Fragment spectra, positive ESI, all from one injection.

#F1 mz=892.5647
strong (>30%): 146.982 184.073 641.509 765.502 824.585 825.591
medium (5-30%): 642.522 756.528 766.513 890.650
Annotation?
Ion formula probably C47H84NNaO11P+. This ion alone may not settle the call. (p = 0.54). Eluted at 525 s.
Assigned peaks: m/z 146.982 C2H5NaO4P+

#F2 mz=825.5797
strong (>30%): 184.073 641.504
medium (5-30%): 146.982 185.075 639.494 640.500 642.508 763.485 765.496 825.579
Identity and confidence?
Probably PC 38:5;O, C46H82NO9P, as [M+H]+. What was isolated is the M+1 isotope of that ion. (p = 0.71). Eluted at 514 s.

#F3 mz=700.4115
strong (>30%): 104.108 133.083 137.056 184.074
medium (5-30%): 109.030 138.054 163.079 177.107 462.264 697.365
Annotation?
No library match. No formula scored well. By mass alone: 104.108 C5H14NO+. Possible markers: 104.108 (choline). Eluted at 240 s.

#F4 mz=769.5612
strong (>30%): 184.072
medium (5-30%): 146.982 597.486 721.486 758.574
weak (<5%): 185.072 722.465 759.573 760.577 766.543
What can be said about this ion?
Ion formula probably C43H79NO8P+. Eluted at 642 s.

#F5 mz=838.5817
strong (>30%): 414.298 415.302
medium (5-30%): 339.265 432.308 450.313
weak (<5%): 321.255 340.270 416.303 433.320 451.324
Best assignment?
Ion formula probably C50H80NO9+. This ion alone may not settle the call. (p = 0.55). Eluted at 310 s.
Assigned peaks: m/z 339.265 C24H35O+ | m/z 414.298 C26H40NO3+ | m/z 432.308 C26H42NO4+ | m/z 450.313 C33H40N+

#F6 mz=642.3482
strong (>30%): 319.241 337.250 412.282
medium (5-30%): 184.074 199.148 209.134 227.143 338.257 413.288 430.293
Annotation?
Tentatively CC(CCC(=O)NCC(=O)O)C1CCC2C3C(O)CC4CC(OC5OC(C(=O)O)C(O)C(O)C5O)CCC4(C)C3CC(O)C12C or a related isomer (C32H51NO12, [M+H]+). Likely class: Steroids and steroid derivatives. (p = 0.52). Eluted at 231 s.
Possible structures for C32H51NO12 [M+H]+ (probability): 0.09 CC(CCC(=O)NCC(=O)O)C1CCC2C3C(O)CC4CC(OC5OC(C(=O)O)C(O)C(O)C5O)CCC4(C)C3CC(O)C12C | 0.04 CC(CCC(=O)NCC(=O)O)C1CCC2C3CCC4CC(OC5OC(C(=O)O)C(O)C(O)C5O)CC(O)C4(C)C3CC(O)C12C | 0.03 CC(CCC(=O)NCC(=O)O)C1CCC2C3C(O)CC4CC(O)CCC4(C)C3CC(OC3OC(C(=O)O)C(O)C(O)C3O)C12C (in silico) | 0.84 none of these
Assigned peaks: m/z 199.148 C15H19+ | m/z 209.134 C16H17+ | m/z 227.143 C16H19O+ | m/z 319.241 C24H31+ | m/z 337.250 C24H33O+ | m/z 412.282 C26H38NO3+ | m/z 430.293 C26H40NO4+

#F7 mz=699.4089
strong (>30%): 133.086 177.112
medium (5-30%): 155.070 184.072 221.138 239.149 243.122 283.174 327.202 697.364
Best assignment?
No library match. Ranked ion formulas (unconfirmed): C40H59O10+ (score 0.27, explains 88%). Eluted at 229 s.

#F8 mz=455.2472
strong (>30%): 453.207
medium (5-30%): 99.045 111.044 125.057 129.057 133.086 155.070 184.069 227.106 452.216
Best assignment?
Ion formula probably C20H39O11+. This ion alone may not settle the call. Eluted at 173 s.

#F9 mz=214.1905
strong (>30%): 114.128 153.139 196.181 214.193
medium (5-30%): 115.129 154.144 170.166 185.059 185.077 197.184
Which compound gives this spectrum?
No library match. Ranked ion formulas (unconfirmed): C11H24N3O+ (score 0.83, explains 53%). The first would be C11H23N3O as [M+H]+. Under C11H24N3O+: fragment formulas: 196.181 C11H22N3+, 153.139 C9H17N2+, 114.128 C7H16N+. Losses from the precursor: H2O to 196.181. Eluted at 236 s.

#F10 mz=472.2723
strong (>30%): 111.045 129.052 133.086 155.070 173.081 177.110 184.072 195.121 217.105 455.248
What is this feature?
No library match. No formula scored well. Losses from the precursor: NH3 to 455.248. By mass alone: 111.045 C6H7O2+. Eluted at 170 s.

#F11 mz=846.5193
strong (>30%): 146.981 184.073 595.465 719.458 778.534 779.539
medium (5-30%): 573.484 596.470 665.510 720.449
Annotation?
Ion formula probably C45H78NNaO10P+. This ion alone may not settle the call. (p = 0.58). Eluted at 539 s.
Assigned peaks: m/z 146.981 C2H5NaO4P+

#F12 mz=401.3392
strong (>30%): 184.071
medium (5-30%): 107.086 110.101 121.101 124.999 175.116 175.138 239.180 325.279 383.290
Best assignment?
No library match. No formula scored well. By mass alone: 121.101 C9H13+, 107.086 C8H11+. Eluted at 496 s.

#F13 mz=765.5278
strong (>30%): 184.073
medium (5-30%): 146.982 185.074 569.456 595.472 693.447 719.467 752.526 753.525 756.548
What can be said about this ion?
Ion formula probably C43H75NO8P+. What was isolated is the M+1 isotope of that ion. (p = 0.72). Eluted at 538 s.

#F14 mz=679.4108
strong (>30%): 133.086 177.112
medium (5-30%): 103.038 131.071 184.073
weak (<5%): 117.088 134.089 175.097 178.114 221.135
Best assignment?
[M+H]+ of C30H62O16; best candidate, uncertain: HO-PEG15-OH, OCCOCCOCCOCCOCCOCCOCCOCCOCCOCCOCCOCCOCCOCCOCCO. (p = 0.58). Eluted at 205 s.
Possible structures for C30H62O16 [M+H]+ (probability): 0.58 HO-PEG15-OH, OCCOCCOCCOCCOCCOCCOCCOCCOCCOCCOCCOCCOCCOCCOCCO | 0.42 none of these
Assigned peaks: m/z 103.038 C4H7O3+ | m/z 131.071 C6H11O3+ | m/z 133.086 C6H13O3+ | m/z 175.097 C8H15O4+ | m/z 177.112 C8H17O4+

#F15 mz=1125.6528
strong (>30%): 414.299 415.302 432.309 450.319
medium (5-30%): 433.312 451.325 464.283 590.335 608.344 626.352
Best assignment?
Ion formula probably C54H101N4O16S2+. This ion alone may not settle the call. (p = 0.65). Eluted at 278 s.

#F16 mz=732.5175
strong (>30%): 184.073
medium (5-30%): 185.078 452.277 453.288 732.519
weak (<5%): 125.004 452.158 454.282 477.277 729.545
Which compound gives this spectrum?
Ion formula probably C39H75NO9P+. Likely class: Glycerophospholipids. (p = 0.85). Eluted at 518 s.
Assigned peaks: m/z 452.277 C21H43NO7P+ | m/z 732.519 C39H75NO9P+ precursor

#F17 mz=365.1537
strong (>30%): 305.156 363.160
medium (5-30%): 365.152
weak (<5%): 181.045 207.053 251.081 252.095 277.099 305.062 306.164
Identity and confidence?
Ion formula probably C17H26NaO7+. This ion alone may not settle the call. Some main peaks are unassigned, so the spectrum may be mixed. Eluted at 154 s.

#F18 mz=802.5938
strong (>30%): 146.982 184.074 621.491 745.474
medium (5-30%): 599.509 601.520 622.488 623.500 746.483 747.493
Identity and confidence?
Ion formula C44H85NO9P+; adduct and structure open. Eluted at 628 s.

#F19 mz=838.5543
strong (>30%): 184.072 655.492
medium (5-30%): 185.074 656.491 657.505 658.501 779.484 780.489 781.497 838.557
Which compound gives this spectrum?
Tentatively the lipid PC 38:6;O2 (C46H80NO10P, [M+H]+). A better scan would help confirm this. (p = 0.70). Eluted at 500 s.
Assigned peaks: m/z 779.484 C43H72O10P+ | m/z 781.497 C43H74O10P+ | m/z 838.557 C46H81NO10P+ precursor

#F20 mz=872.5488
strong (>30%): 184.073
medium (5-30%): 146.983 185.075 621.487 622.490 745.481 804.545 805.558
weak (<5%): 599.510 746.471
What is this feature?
Tentatively the lipid PC 40:6 (C48H84NO8P, [M+K]+). This ion alone may not settle the call. (p = 0.52). Eluted at 558 s.

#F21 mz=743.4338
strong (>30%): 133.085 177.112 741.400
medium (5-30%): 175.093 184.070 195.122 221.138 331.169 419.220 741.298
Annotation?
Ion formula probably C42H63O11+. (p = 0.54). Eluted at 233 s.
Assigned peaks: m/z 195.122 C8H19O5+ | m/z 331.169 C23H23O2+ | m/z 419.220 C27H31O4+

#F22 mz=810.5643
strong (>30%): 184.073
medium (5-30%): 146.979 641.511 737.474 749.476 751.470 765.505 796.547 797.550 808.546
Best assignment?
Ion formula probably C45H81NO9P+. Eluted at 520 s.
Assigned peaks: m/z 737.474 C41H70O9P+ | m/z 765.505 C43H74O9P+ | m/z 796.547 C44H79NO9P+

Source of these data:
Source given for the study: animalia
MS platform: maXis
Preparation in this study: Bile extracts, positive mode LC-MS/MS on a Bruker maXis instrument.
Material: bile
Method: positive mode LC-MS/MS, maXis
Dataset: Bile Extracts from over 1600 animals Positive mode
Tags: Bile Acids, Animals, Bile Salts
Repository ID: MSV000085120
